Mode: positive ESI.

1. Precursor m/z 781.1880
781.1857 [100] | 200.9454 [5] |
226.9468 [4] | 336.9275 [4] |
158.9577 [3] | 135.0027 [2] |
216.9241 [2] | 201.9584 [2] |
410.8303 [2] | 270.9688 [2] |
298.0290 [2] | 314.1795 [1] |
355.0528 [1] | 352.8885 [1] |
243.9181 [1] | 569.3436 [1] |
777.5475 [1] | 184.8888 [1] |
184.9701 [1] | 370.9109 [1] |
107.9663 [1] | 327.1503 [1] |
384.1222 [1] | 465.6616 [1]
Likely siloxane background ion. This scan alone may not settle the call. Confidence 0.93. It comes off at 8.9 min.

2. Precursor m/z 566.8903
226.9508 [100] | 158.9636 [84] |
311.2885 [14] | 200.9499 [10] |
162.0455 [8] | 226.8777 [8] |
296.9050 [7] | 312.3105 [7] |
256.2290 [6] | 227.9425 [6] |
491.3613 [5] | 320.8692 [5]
Likely salt cluster ion: C8O8F12Na5+. Confidence 0.53. It comes off at 9.0 min.

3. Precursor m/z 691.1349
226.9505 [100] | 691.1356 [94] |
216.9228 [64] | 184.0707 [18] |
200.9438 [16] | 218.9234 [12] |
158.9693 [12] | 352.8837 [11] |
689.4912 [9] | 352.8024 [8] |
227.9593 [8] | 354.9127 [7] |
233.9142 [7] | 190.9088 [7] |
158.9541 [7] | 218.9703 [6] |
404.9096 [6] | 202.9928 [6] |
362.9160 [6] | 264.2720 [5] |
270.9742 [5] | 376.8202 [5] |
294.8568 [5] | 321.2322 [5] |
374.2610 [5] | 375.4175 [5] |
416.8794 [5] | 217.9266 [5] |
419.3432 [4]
Likely inorganic or metal-containing ion. This scan alone may not settle the call. Confidence 0.78. It comes off at 9.1 min.

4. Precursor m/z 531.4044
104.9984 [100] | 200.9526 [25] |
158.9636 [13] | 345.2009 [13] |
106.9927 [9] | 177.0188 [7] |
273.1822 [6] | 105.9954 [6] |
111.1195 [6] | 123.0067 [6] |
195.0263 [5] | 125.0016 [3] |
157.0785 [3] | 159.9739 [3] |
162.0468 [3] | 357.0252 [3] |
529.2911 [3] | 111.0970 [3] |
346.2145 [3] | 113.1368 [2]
Ion formula probably C30H59O5S+. This scan alone may not settle the call. Confidence 0.74. It comes off at 8.9 min.
Possible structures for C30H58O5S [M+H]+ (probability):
- Didodecyl 3,3'-sulphinylbispropionate, CCCCCCCCCCCCOC(=O)CC[S+]([O-])CCC(=O)OCCCCCCCCCCCC: 18%
- none of these: 82%
Peak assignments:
- 273.1822 C18H25O2+

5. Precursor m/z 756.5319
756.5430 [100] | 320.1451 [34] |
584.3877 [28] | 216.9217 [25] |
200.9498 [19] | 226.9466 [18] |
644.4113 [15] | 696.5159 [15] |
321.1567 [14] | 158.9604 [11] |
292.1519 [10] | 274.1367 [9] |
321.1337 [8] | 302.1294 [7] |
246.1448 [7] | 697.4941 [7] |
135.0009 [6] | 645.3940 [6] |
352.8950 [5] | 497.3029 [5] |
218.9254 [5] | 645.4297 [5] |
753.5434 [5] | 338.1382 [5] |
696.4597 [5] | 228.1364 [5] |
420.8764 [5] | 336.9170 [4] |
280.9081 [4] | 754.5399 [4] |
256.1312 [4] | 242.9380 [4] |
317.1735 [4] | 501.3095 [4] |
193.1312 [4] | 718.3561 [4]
Ion formula probably C45H75NO6P+. This ion alone may not settle the call. It comes off at 9.2 min.

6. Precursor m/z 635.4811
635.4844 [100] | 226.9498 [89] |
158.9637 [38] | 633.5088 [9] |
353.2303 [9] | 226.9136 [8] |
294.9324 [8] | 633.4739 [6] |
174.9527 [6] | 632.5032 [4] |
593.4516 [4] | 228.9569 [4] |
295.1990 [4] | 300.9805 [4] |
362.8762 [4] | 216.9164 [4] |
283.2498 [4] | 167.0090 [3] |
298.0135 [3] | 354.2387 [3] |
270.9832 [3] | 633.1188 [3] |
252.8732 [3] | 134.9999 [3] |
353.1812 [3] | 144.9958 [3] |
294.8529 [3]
Ion formula probably C36H68NaO7+. This scan alone may not settle the call. Much of the strong signal is not assigned to this ion. It comes off at 9.3 min.

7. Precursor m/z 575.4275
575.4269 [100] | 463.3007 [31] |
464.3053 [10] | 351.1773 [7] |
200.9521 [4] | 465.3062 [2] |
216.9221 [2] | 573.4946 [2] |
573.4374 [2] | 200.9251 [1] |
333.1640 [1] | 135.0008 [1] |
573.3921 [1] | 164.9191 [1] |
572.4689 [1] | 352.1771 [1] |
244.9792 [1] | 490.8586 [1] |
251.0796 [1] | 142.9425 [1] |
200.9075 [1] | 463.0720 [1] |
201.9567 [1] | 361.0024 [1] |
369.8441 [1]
C33H60NaO6+; most likely C33H60O6 as [M+Na]+. No structure assigned. This scan alone may not settle the call. Confidence 0.72. It comes off at 9.3 min.
Possible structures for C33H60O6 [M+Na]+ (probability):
- tris(2-ethylhexyl) cyclohexane-1,2,4-tricarboxylate, CCCCC(CC)COC(=O)C1CCC(C(=O)OCC(CC)CCCC)C(C(=O)OCC(CC)CCCC)C1: 22%
- tris(2-ethylhexyl) cyclohexane-1,3,5-tricarboxylate, CCCCC(CC)COC(=O)C1CC(C(=O)OCC(CC)CCCC)CC(C(=O)OCC(CC)CCCC)C1: 7%
- tris(2-ethylhexyl) cyclohexane-1,2,3-tricarboxylate, CCCCC(CC)COC(=O)C1CCCC(C(=O)OCC(CC)CCCC)C1C(=O)OCC(CC)CCCC: 3%
- none of these: 68%
Peak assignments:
- 333.1640 C17H26NaO5+
- 351.1773 C17H28NaO6+
- 463.3007 C25H44NaO6+
- 575.4269 C33H60NaO6+ (precursor)

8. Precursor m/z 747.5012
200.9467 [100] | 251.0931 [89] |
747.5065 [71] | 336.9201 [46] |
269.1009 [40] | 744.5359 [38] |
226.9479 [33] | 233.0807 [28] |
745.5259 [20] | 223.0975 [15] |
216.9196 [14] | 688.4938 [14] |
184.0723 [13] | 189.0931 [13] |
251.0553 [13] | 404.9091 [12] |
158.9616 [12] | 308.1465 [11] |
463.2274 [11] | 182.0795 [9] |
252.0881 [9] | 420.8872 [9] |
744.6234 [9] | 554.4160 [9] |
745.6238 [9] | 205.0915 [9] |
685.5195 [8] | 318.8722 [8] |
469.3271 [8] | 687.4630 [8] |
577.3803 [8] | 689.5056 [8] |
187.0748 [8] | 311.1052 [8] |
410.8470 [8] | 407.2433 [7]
Ion formula probably C43H71O10+. It comes off at 9.2 min.

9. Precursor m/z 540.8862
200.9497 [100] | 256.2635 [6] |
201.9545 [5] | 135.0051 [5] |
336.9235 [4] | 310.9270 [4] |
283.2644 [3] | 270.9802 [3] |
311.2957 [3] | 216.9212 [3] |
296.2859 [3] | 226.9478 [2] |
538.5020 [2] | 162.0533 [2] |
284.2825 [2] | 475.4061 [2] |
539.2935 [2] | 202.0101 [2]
Likely inorganic or metal-containing ion. Confidence 0.80. It comes off at 9.3 min.

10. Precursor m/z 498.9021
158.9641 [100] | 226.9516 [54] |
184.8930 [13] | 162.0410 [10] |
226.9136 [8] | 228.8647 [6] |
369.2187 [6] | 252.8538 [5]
Likely inorganic or metal-containing ion. This scan alone may not settle the call. Confidence 0.78. It comes off at 9.0 min.

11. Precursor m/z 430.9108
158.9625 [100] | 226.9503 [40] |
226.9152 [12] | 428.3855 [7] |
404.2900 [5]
Likely inorganic or metal-containing ion. This scan alone may not settle the call. Confidence 0.78. It comes off at 9.3 min.

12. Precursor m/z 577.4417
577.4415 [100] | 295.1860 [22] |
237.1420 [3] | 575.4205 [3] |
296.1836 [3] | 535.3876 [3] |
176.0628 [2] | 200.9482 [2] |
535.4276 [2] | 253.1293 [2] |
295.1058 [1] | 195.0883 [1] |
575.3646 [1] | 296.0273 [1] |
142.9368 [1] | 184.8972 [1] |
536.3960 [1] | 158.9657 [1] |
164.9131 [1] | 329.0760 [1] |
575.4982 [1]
Ion formula probably C35H61O6+. This scan alone may not settle the call. It comes off at 9.1 min.

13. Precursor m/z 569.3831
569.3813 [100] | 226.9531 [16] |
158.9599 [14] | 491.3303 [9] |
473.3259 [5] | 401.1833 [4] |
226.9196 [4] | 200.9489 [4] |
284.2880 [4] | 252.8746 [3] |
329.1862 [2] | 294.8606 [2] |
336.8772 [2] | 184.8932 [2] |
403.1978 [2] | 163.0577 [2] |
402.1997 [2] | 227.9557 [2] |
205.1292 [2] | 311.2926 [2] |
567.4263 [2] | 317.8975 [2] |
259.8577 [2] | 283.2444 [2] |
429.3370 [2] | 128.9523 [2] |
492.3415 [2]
The ion is C33H54NaO6+. This ion alone may not settle the call. It comes off at 8.9 min.

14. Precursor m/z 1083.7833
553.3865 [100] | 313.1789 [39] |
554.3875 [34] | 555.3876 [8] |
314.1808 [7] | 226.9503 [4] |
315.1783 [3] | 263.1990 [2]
Ion formula probably C60H116NaO10S2+. This ion alone may not settle the call. Much of the strong signal is not assigned to this ion. It comes off at 8.9 min.

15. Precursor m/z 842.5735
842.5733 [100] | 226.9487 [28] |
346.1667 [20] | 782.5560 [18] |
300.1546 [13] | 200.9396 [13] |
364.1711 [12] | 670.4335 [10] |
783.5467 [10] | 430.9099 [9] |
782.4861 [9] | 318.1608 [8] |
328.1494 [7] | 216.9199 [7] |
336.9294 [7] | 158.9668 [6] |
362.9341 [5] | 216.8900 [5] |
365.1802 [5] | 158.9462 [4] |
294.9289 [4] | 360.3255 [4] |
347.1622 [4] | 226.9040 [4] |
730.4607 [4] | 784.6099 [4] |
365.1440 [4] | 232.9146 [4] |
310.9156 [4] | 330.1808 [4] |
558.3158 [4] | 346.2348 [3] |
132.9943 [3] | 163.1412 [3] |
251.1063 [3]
Ion formula probably C47H82NNaO8P+. This scan alone may not settle the call. It comes off at 9.2 min.

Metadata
Source given for the study: animalia
MS platform: maXis
Preparation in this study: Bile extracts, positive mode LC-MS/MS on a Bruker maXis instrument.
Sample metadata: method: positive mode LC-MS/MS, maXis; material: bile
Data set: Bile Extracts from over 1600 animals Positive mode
Keywords: Bile Acids, Animals, Bile Salts
Accession: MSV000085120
